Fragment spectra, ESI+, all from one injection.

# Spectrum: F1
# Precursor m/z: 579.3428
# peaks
83.0853[21]
120.0442[1000] "C7H6NO+"
121.0474[74]
153.1271[237] "C10H17O+"
154.1305[22]
290.1747[425] "C17H24NO3+"
291.1781[74]
Call: Tentative composition C34H47N2O6+. RT 12.4 min.

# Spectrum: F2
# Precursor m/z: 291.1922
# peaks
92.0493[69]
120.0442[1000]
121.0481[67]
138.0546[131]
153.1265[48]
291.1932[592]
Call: No confident formula. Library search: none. RT 12.7 min.

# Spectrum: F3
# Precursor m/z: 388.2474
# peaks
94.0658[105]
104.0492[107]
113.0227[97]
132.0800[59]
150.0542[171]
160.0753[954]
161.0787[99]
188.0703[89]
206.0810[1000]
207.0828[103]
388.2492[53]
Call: Tentative formulas, best first: C23H34NO4+ 0.67. Under C23H34NO4+: peaks explained: 206.0810 C11H12NO3+, 188.0703 C11H10NO2+, 160.0753 C10H10NO+, 150.0542 C8H8NO2+, 132.0800 C9H10N+, 113.0227 C5H5O3+, 104.0492 C7H6N+, 94.0658 C6H8N+. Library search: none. RT 14.0 min.

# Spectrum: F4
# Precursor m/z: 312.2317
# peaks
144.0806[35] "C10H10N+"
145.0868[9]
172.0759[25] "C11H10NO+"
173.0833[419] "C11H11NO+•"
174.0878[67]
184.0756[46] "C12H10NO+"
186.0910[62] "C12H12NO+"
187.0979[26]
198.0912[43] "C13H12NO+"
199.0984[18]
200.1067[25] "C13H14NO+"
212.1072[16]
214.1217[11]
312.2320[1000] "precursor"
Call: [M+H]+ of C21H29NO; a weak lead is CCCCCCCCC=CCc1[nH]c2ccccc2c(=O)c1C or something close to it. RT 12.6 min.
Chance of each structure for C21H29NO [M+H]+: CCCCCCCCC=CCc1[nH]c2ccccc2c(=O)c1C: 56%; CCCCCCCC=CCCc1cc(=O)c2ccccc2n1C (in silico): 4%; none of these: 40%

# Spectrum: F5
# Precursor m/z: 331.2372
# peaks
94.0651[58] "C6H8N+"
121.0757[401] "C7H9N2+"
122.0831[159] "C7H10N2+•"
123.0893[33]
145.0756[61] "C9H9N2+"
146.0838[43]
149.0706[1000] "C8H9N2O+"
150.0740[80]
163.0864[65] "C9H11N2O+"
164.0939[328] "C9H12N2O+•"
165.0976[41]
167.1422[53] "C11H19O+"
329.1720[50]
331.2368[935] "precursor"
Call: Tentative composition C20H31N2O2+. RT 12.9 min.

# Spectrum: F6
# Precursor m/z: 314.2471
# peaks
120.0442[35] "C7H6NO+"
173.0827[112] "C11H11NO+•"
186.0916[58] "C12H12NO+"
314.2479[1000] "precursor"
Call: [M+H]+ of C21H31NO; a weak lead is 1-methyl-2-undecylquinolin-4-one, CCCCCCCCCCCc1cc(=O)c2ccccc2n1C or something close to it. Class: Quinolines and derivatives. RT 13.2 min.
Chance of each structure for C21H31NO [M+H]+: 1-methyl-2-undecylquinolin-4-one, CCCCCCCCCCCc1cc(=O)c2ccccc2n1C: 19%; 3-methyl-2-undecyl-1H-quinolin-4-one, CCCCCCCCCCCc1[nH]c2ccccc2c(=O)c1C: 4%; none of these: 77%

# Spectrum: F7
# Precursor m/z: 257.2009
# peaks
117.0575[12]
132.0803[21] "C9H10N+"
158.0838[53] "C10H10N2+•"
159.0895[17]
171.0914[104] "C11H11N2+ loss of C6H14"
172.0990[185] "C11H12N2+•"
173.1061[75]
174.1101[7]
185.1070[71] "C12H13N2+ loss of C5H12"
186.1128[19]
187.1223[8] "C12H15N2+ loss of C5H10"
199.1234[12] "C13H15N2+ loss of C4H10"
213.1396[7]
257.2009[1000] "precursor"
Call: C17H25N2+; most likely C17H24N2 as [M+H]+. No structure assigned. RT 12.5 min.

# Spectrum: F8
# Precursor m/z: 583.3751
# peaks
120.0443[1000] "C7H6NO+"
121.0478[74]
138.0549[223] "C7H8NO2+"
155.1433[32]
290.1747[22]
292.1902[306] "C17H26NO3+"
293.1927[63]
Call: Tentative composition C34H51N2O6+. RT 12.6 min.
Chance of each structure for C17H25NO3 [2M+H]+: 2-(decanoylamino)benzoic acid, CCCCCCCCCC(=O)Nc1ccccc1C(=O)O: 30%; decanoyl 2-aminobenzoate, CCCCCCCCCC(=O)OC(=O)c1ccccc1N: 6%; none of these: 64%

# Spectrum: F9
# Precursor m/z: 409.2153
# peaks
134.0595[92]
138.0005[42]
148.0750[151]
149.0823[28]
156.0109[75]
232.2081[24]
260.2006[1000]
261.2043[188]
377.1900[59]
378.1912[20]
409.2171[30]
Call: Low-mass fragments fit 134.0595 C8H8NO+. Tentative formulas, best first: C21H33N2O4S+ 0.16. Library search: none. RT 13.4 min.

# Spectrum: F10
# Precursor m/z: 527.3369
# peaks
69.0698[70] "C5H9+"
83.0854[327] "C6H11+"
97.1013[184] "C7H13+"
107.0855[37]
145.1010[38]
167.1427[1000] "C11H19O+"
168.1456[119]
175.0750[43] "C11H11O2+"
465.3358[57] "C31H45O3+ loss of CH2O3"
483.3460[198] "C31H47O4+ loss of CO2"
484.3502[63]
509.3252[277] "C32H45O5+ loss of H2O"
510.3288[79]
527.3352[499] "precursor"
Call: C32H47O6+; most likely C32H46O6 as [M+H]+. No structure assigned. RT 15.7 min.

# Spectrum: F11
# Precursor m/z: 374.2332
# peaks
103.0544[55] "C8H7+"
120.0805[1000] "C8H10N+"
121.0842[103]
166.0856[157] "C9H12NO2+"
167.1427[170] "C11H19O+"
328.2268[354] "C21H30NO2+ loss of CH2O2"
329.2300[91]
374.2317[194] "precursor"
Call: C22H32NO4+; most likely C22H31NO4 as [M+H]+. No structure assigned. Class: Carboxylic acids and derivatives. RT 11.8 min.

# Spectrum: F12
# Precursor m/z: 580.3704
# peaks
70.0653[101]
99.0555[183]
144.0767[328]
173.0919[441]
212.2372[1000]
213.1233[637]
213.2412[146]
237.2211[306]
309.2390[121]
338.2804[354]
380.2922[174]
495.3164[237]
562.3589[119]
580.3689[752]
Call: Neutral losses: H2O to 562.3589. Low-mass fragments fit 173.0919 C7H13N2O3+, 144.0767 C5H10N3O2+, 99.0555 C4H7N2O+, 70.0653 C4H8N+. Tentative formulas, best first: C29H50N5O7+ 0.27. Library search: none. RT 11.6 min.

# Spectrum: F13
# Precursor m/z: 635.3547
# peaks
329.1716[1000] "C18H26NaO4+"
330.1751[190]
347.1828[128] "C18H28NaO5+"
348.1857[25]
Call: Tentative composition C36H52NaO8+. RT 12.1 min.

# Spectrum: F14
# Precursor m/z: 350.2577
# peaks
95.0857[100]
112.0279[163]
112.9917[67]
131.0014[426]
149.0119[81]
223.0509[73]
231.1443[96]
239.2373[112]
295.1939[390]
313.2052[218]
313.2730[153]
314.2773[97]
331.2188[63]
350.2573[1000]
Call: Low-mass fragments fit 95.0857 C7H11+. No confident formula. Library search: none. RT 14.7 min.

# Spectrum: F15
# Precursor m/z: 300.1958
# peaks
160.0755[72] "C10H10NO+"
161.0818[26]
174.0543[81] "C10H8NO2+"
174.0909[26] "C11H12NO+"
175.0622[59]
188.0704[656] "C11H10NO2+"
189.0769[243]
190.0827[43]
202.0863[145] "C12H12NO2+ loss of C7H14"
203.0910[24]
214.0860[48] "C13H12NO2+ loss of C6H14"
216.1019[65] "C13H14NO2+ loss of C6H12"
230.1176[24]
300.1958[1000] "precursor"
Call: C19H26NO2+; most likely C19H25NO2 as [M+H]+. No structure assigned. Class: Quinolines and derivatives. RT 14.8 min.
Chance of each structure for C19H25NO2 [M+H]+: 1-hydroxy-3-methyl-2-[(E)-non-2-enyl]quinolin-4-one, CCCCCCC=CCc1c(C)c(=O)c2ccccc2n1O: 30%; CCCCCCC=CCc1[nH]c2ccccc2c(=O)c1OC (in silico): 5%; none of these: 65%

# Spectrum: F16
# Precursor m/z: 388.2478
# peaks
81.0708[21]
93.0701[31]
97.0647[161] "C6H9O+"
99.0440[26]
107.0867[38]
113.0596[135] "C6H9O2+"
125.0593[1000] "C7H9O2+"
126.0624[79]
166.0861[22]
223.1692[596] "C14H23O2+"
224.1722[98]
Call: Tentative composition C23H34NO4+. RT 12.2 min.

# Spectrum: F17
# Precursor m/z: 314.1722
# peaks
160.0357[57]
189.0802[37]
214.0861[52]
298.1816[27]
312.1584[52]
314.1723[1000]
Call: The ion is C17H25NNaO3+. A better scan would help confirm this. RT 12.6 min.

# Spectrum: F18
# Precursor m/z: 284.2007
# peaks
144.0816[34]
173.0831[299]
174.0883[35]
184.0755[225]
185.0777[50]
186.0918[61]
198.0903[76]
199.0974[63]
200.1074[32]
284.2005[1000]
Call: Tentative formulas, best first: C19H26NO+ 0.80. Top candidate: [M+H]+ of C19H25NO. Under C19H26NO+: fragment formulas: 200.1074 C13H14NO+, 198.0903 C13H12NO+, 186.0918 C12H12NO+, 184.0755 C12H10NO+. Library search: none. RT 11.8 min.

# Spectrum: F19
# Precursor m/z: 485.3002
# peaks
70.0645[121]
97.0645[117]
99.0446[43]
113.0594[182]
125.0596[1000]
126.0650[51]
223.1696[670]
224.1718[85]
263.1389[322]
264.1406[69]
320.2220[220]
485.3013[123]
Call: Tentative formulas, best first: C28H41N2O5+ 0.79. Top candidate: [M+H]+ of C28H40N2O5. Under C28H41N2O5+: main product ions: 320.2220 C19H30NO3+, 263.1389 C14H19N2O3+, 223.1696 C14H23O2+, 125.0596 C7H9O2+, 113.0594 C6H9O2+, 99.0446 C5H7O2+, 97.0645 C6H9O+, 70.0645 C4H8N+. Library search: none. RT 12.2 min.

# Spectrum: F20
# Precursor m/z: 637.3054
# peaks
83.0489[58] "C5H7O+"
147.1166[299] "C11H15+"
163.0148[56] "C5H8O4P+"
239.0465[156] "C11H12O4P+"
337.0237[878] "C11H15O8P2+"
338.0271[124]
393.0864[647] "C15H23O8P2+"
394.0902[96]
469.1171[86] "C21H27O8P2+"
525.1806[210] "C25H35O8P2+"
526.1830[56]
581.2429[299] "C29H43O8P2+ loss of C4H8"
582.2455[88]
637.3046[1000] "precursor"
Call: Tentative composition C33H51O8P2+. RT 15.8 min.
Chance of each structure for C33H50O8P2 [M+H]+: CC(C)(C)c1ccc(OP2(=O)OCC3(CO2)COP(=O)(Oc2ccc(C(C)(C)C)cc2C(C)(C)C)OC3)c(C(C)(C)C)c1: 47%; none of these: 53%

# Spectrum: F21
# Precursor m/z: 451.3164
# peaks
70.0651[78] "C4H8N+"
86.0963[165] "C5H12N+"
97.0644[86] "C6H9O+"
99.0445[43] "C5H7O2+"
113.0593[132] "C6H9O2+"
116.0705[632] "C5H10NO2+"
125.0595[1000] "C7H9O2+"
126.0629[58]
163.1489[60] "C12H19+"
223.1689[655] "C14H23O2+"
224.1734[91]
308.2576[93] "C19H34NO2+"
336.2528[452] "C20H34NO3+"
337.2573[70]
Call: C25H43N2O5+; most likely C25H42N2O5 as [M+H]+. No structure assigned. RT 11.8 min.

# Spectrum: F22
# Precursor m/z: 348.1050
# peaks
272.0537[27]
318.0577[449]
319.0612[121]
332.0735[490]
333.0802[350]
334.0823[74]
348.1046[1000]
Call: No confident formula. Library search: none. RT 11.8 min.

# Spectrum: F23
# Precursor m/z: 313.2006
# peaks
79.0541[31]
81.0704[32]
93.0703[20]
95.0865[21]
97.0648[178] "C6H9O+"
99.0435[26]
107.0852[28]
113.0597[155] "C6H9O2+"
125.0597[1000] "C7H9O2+"
126.0633[55]
163.1487[24]
205.1590[22]
223.1691[486] "C14H23O2+ loss of C3H6O3"
224.1722[64]
Call: C17H29O5+; most likely C17H28O5 as [M+H]+. No structure assigned. RT 11.6 min.

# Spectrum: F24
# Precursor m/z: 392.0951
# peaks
261.0625[67]
272.0528[1000] "C18H10NS+"
273.0560[188]
274.0516[44]
289.0563[36]
300.0470[334] "C19H10NOS+ loss of C3H8O3"
301.0515[64]
317.0502[406] "C19H11NO2S+•"
318.0542[70]
360.0691[223] "C21H14NO3S+ loss of CH4O"
361.0717[46]
378.0798[186] "C21H16NO4S+ loss of CH2"
379.0814[37]
392.0950[880] "precursor"
Call: Tentative composition C22H18NO4S+. RT 12.1 min.
Chance of each structure for C22H17NO4S [M+H]+: COC(=O)C(C(=O)OC)c1cc2ccccc2cc1-c1nc2ccccc2s1: 9%; dimethyl 1-dibenzothiophen-3-ylazepine-2,3-dicarboxylate, COC(=O)C1=C(C(=O)OC)N(c2ccc3c(c2)sc2ccccc23)C=CC=C1: 8%; none of these: 83%

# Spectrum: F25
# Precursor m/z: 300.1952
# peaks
69.0696[52] "C5H9+"
83.0856[60] "C6H11+"
130.0656[54] "C9H8N+"
158.0601[90] "C10H8NO+"
172.0734[60]
173.0834[100] "C11H11NO+•"
176.0704[842] "C10H10NO2+"
177.0739[74]
300.1955[1000] "precursor"
Call: Tentatively 1-hydroxy-3-methyl-2-[(E)-non-2-enyl]quinolin-4-one, CCCCCCC=CCc1c(C)c(=O)c2ccccc2n1O (C19H25NO2, [M+H]+). RT 12.1 min.
Chance of each structure for C19H25NO2 [M+H]+: 1-hydroxy-3-methyl-2-[(E)-non-2-enyl]quinolin-4-one, CCCCCCC=CCc1c(C)c(=O)c2ccccc2n1O: 58%; none of these: 42%

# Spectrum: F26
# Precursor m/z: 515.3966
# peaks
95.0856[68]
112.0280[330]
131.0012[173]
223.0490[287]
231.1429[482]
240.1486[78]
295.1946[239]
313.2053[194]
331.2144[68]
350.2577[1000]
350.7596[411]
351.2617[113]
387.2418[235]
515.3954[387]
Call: Low-mass fragments fit 95.0856 C7H11+. No confident formula. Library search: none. RT 14.7 min.

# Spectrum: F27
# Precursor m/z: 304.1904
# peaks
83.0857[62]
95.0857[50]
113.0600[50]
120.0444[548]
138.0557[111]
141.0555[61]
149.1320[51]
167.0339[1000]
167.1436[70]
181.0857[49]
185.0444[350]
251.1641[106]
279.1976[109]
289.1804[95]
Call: Low-mass fragments fit 149.1320 C11H17+, 83.0857 C6H11+. No confident formula. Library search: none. RT 12.2 min.

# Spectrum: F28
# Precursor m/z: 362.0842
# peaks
302.0615[40]
318.0583[234] "C19H12NO2S+ loss of C2H4O"
319.0624[120]
346.0540[501] "C20H12NO3S+ loss of CH4"
347.0596[328]
348.0628[59]
362.0841[1000] "precursor"
Call: C21H16NO3S+; most likely C21H15NO3S as [M+H]+. No structure assigned. RT 12.1 min.

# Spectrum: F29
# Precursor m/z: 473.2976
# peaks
125.0581[45] "C5H10NaO2+"
138.0524[89] "C5H9NNaO2+"
150.0905[65] "C9H12NO+"
263.1610[133] "C14H24NaO3+"
277.1786[64] "C17H25O3+"
305.1756[90]
323.1842[103] "C18H27O5+"
330.2400[78] "C19H33NNaO2+"
376.2459[243] "C20H35NNaO4+ loss of C5H7NO"
473.2983[1000] "precursor"
Call: C25H42N2NaO5+; most likely C25H42N2O5 as [M+Na]+. No structure assigned. RT 11.8 min.

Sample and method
Source: Burkholderia
Acquired on: impact
Preparation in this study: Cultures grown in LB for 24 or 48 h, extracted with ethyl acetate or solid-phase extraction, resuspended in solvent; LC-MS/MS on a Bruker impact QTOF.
Medium: LB
Time: 48 h
Extract: solid-phase extraction
Strain: Burkholderia multivorans CF-1
Study: Burkholderia trimethoprim LB
Repository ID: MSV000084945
